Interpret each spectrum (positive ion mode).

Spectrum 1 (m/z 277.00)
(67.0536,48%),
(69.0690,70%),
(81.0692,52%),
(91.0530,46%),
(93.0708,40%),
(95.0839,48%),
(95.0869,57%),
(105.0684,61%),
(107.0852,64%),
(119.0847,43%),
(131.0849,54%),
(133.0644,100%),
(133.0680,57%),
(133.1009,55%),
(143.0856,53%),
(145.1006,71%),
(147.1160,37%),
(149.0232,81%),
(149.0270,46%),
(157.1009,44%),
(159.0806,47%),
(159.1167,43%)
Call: No formula scored well. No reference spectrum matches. RT = 13.8 min

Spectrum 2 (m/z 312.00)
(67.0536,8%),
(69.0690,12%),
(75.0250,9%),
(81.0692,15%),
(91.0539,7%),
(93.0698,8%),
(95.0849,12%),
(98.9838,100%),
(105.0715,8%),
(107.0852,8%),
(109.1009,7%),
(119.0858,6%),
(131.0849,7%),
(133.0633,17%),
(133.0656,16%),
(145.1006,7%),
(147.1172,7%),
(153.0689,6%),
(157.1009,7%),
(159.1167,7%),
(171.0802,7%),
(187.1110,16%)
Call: By mass alone: 109.1009 C8H13+, 107.0852 C8H11+, 93.0698 C7H9+, 91.0539 C7H7+. No formula scored well. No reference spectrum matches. RT = 13.8 min

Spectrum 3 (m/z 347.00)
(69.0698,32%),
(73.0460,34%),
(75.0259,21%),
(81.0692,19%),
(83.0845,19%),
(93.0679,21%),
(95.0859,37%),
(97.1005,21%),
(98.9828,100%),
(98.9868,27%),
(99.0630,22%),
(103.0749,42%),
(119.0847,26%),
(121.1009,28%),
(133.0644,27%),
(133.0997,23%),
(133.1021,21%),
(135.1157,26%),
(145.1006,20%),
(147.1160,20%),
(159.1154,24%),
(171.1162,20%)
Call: By mass alone: 133.0644 C9H9O+, 121.1009 C9H13+, 95.0859 C7H11+, 69.0698 C5H9+. No formula scored well. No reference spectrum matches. RT = 13.8 min

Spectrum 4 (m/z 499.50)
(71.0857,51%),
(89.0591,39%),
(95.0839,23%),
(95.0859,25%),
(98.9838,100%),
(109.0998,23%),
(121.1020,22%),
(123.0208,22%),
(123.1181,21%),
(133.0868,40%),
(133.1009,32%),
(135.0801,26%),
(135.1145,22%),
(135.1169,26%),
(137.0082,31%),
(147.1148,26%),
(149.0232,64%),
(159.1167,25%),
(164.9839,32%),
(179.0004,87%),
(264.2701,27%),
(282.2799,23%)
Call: By mass alone: 135.1169 C10H15+, 95.0859 C7H11+, 71.0857 C5H11+. No formula scored well. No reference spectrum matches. RT = 13.8 min

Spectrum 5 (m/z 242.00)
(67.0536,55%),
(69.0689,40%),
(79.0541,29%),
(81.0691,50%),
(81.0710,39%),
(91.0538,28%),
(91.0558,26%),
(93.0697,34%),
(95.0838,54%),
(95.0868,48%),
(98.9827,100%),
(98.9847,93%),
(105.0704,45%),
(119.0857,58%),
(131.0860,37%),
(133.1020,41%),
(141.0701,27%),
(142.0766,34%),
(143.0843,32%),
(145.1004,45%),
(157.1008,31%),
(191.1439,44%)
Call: No formula scored well. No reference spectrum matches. RT = 13.8 min

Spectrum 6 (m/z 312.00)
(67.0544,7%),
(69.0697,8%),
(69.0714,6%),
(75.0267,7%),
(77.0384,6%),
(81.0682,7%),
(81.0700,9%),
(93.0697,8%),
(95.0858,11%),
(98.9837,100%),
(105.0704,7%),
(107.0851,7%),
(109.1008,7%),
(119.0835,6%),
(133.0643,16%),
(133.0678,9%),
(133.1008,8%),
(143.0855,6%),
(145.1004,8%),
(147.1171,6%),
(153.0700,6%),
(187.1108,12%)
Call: By mass alone: 109.1008 C8H13+, 105.0704 C8H9+, 95.0858 C7H11+, 93.0697 C7H9+, 81.0700 C6H9+, 77.0384 C6H5+, 69.0697 C5H9+, 67.0544 C5H7+. No formula scored well. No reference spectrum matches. RT = 13.8 min

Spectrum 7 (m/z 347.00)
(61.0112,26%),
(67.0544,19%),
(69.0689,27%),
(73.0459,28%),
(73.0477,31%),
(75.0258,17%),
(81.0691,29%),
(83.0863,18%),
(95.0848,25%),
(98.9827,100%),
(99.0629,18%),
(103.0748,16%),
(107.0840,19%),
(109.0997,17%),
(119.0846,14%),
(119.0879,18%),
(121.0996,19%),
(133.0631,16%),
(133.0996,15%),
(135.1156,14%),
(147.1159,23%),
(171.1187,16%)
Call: By mass alone: 67.0544 C5H7+. No formula scored well. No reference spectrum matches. RT = 13.8 min

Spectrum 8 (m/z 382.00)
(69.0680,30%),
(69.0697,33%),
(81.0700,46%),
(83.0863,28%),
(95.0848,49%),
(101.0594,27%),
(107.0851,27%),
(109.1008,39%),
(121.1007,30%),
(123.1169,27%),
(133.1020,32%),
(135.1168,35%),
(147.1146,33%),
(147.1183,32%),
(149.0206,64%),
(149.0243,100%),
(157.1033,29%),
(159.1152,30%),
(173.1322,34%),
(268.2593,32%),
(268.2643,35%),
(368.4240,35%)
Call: By mass alone: 173.1322 C13H17+, 135.1168 C10H15+, 123.1169 C9H15+, 109.1008 C8H13+, 101.0594 C5H9O2+, 81.0700 C6H9+, 69.0697 C5H9+. No formula scored well. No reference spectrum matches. RT = 13.8 min

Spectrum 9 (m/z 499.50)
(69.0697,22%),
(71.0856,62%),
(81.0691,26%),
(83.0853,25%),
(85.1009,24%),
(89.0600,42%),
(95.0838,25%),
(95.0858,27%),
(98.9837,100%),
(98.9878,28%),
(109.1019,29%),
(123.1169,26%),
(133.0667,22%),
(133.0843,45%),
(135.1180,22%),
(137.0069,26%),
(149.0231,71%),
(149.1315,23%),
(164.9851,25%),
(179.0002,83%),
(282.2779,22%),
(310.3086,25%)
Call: By mass alone: 149.0231 C8H5O3+, 123.1169 C9H15+, 95.0858 C7H11+, 89.0600 C4H9O2+, 85.1009 C6H13+, 83.0853 C6H11+, 71.0856 C5H11+, 69.0697 C5H9+. Commonly read as 149.0231 (phthalate), 89.0600 (polyethylene glycol unit), though other structures fit. No formula scored well. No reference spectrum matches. RT = 13.8 min

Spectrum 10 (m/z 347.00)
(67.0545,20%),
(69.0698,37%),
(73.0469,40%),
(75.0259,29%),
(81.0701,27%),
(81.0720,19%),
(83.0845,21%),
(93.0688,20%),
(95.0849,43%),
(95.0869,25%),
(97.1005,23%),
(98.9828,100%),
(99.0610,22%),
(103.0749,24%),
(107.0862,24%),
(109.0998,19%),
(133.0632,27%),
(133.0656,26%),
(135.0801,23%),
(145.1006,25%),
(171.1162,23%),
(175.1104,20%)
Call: By mass alone: 81.0701 C6H9+, 69.0698 C5H9+, 67.0545 C5H7+. No formula scored well. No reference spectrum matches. RT = 13.8 min

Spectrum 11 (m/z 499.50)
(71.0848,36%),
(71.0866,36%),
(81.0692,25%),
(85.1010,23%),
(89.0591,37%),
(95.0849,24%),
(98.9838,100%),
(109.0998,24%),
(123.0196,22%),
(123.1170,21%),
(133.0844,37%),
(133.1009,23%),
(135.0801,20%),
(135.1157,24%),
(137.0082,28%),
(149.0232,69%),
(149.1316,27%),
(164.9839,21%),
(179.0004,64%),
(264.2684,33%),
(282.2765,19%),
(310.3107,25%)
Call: By mass alone: 123.1170 C9H15+, 85.1010 C6H13+. No formula scored well. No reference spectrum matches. RT = 13.8 min

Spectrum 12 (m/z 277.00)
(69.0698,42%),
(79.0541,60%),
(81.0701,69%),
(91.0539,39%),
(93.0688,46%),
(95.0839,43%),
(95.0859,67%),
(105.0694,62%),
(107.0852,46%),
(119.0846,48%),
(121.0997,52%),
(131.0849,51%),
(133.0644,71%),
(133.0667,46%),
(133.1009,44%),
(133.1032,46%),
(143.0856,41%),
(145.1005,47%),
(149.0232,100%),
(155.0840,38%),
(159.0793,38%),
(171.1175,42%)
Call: By mass alone: 149.0232 C8H5O3+, 91.0539 C7H7+, 79.0541 C6H7+, 69.0698 C5H9+. Commonly read as 149.0232 (phthalate), 91.0539 (benzyl or tropylium), though other structures fit. No formula scored well. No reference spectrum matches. RT = 13.8 min

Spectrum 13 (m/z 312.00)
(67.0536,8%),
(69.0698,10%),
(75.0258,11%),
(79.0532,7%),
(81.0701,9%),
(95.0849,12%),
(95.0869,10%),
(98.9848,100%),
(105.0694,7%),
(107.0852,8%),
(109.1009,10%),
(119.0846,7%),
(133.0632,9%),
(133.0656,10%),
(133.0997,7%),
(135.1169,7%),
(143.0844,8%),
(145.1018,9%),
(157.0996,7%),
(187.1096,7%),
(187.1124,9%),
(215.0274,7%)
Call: By mass alone: 109.1009 C8H13+, 107.0852 C8H11+, 81.0701 C6H9+, 69.0698 C5H9+. No formula scored well. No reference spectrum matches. RT = 13.8 min

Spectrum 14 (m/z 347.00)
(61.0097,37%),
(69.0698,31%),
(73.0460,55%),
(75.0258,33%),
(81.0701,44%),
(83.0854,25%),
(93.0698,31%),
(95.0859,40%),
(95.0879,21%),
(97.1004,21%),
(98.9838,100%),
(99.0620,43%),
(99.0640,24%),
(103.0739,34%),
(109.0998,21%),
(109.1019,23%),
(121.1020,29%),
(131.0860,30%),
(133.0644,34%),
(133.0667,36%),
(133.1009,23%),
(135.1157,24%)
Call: By mass alone: 131.0860 C10H11+, 95.0859 C7H11+, 93.0698 C7H9+, 83.0854 C6H11+, 81.0701 C6H9+, 69.0698 C5H9+. No formula scored well. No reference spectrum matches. RT = 13.8 min

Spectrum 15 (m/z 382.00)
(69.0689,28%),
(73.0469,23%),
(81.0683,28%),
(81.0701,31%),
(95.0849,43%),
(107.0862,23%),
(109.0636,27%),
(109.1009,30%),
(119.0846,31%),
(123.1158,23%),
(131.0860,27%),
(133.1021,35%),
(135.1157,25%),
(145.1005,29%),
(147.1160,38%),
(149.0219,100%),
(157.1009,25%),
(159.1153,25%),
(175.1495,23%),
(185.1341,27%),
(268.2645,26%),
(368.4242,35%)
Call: By mass alone: 131.0860 C10H11+, 109.1009 C8H13+, 81.0701 C6H9+. No formula scored well. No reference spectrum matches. RT = 13.8 min

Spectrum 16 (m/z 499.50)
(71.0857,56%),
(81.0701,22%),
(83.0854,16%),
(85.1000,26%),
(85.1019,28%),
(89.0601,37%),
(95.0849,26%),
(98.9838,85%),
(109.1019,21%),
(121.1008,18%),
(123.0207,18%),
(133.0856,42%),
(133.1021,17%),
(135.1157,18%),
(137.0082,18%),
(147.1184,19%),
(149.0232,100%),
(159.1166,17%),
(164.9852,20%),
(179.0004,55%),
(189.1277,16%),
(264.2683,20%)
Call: By mass alone: 149.0232 C8H5O3+, 121.1008 C9H13+, 89.0601 C4H9O2+, 83.0854 C6H11+, 81.0701 C6H9+, 71.0857 C5H11+. Commonly read as 149.0232 (phthalate), 89.0601 (polyethylene glycol unit), though other structures fit. No formula scored well. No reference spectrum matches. RT = 13.8 min

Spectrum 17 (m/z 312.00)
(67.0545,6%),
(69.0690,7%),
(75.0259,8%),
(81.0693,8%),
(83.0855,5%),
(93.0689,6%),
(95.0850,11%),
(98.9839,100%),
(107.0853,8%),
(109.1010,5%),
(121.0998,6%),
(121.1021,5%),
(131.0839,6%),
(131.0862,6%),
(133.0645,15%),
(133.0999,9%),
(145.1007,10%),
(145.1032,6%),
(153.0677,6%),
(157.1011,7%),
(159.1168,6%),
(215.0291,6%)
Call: By mass alone: 109.1010 C8H13+, 107.0853 C8H11+, 83.0855 C6H11+, 67.0545 C5H7+. No formula scored well. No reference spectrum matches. RT = 13.9 min

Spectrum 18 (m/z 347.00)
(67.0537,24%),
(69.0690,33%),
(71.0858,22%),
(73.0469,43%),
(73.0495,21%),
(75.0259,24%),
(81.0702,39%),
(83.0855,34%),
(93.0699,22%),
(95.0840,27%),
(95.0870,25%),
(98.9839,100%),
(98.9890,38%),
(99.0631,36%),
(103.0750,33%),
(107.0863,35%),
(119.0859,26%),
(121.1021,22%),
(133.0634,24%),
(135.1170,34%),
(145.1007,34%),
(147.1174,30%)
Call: By mass alone: 135.1170 C10H15+, 119.0859 C9H11+, 103.0750 C5H11O2+, 93.0699 C7H9+, 83.0855 C6H11+, 81.0702 C6H9+, 71.0858 C5H11+. No formula scored well. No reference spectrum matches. RT = 13.9 min

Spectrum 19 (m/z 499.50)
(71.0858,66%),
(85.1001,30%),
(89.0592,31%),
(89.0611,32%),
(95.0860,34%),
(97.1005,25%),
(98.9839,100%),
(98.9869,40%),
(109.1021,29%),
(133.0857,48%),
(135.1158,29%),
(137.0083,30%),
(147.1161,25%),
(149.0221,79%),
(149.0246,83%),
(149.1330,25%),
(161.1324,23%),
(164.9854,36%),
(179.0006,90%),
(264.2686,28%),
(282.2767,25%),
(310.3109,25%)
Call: By mass alone: 161.1324 C12H17+, 149.1330 C11H17+, 95.0860 C7H11+, 71.0858 C5H11+. No formula scored well. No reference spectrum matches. RT = 13.9 min

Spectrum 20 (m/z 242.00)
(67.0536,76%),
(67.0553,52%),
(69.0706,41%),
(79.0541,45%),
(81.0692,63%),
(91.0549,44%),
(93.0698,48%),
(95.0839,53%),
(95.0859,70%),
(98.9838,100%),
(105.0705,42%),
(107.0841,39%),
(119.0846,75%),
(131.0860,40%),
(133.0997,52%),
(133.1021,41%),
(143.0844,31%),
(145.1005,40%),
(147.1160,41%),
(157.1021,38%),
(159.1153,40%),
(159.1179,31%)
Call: No formula scored well. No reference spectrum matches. RT = 13.9 min

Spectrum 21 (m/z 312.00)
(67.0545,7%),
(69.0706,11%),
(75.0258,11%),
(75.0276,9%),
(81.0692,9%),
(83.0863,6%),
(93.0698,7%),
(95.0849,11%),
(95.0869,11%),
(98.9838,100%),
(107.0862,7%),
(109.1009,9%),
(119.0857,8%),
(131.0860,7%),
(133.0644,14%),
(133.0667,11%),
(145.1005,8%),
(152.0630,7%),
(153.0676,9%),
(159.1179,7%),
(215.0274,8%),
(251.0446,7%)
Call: By mass alone: 109.1009 C8H13+, 93.0698 C7H9+, 67.0545 C5H7+. No formula scored well. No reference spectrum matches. RT = 13.9 min

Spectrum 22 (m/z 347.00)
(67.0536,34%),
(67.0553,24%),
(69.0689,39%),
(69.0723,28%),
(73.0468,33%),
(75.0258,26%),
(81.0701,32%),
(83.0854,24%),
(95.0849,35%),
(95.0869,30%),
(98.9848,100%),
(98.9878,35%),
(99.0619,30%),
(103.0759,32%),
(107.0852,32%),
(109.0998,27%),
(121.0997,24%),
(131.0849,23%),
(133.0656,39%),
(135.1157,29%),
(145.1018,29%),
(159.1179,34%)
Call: By mass alone: 107.0852 C8H11+, 83.0854 C6H11+, 81.0701 C6H9+. No formula scored well. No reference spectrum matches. RT = 13.9 min

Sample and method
Organism listed for the study: Water
Sample: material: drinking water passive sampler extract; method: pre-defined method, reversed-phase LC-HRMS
Tags: Network
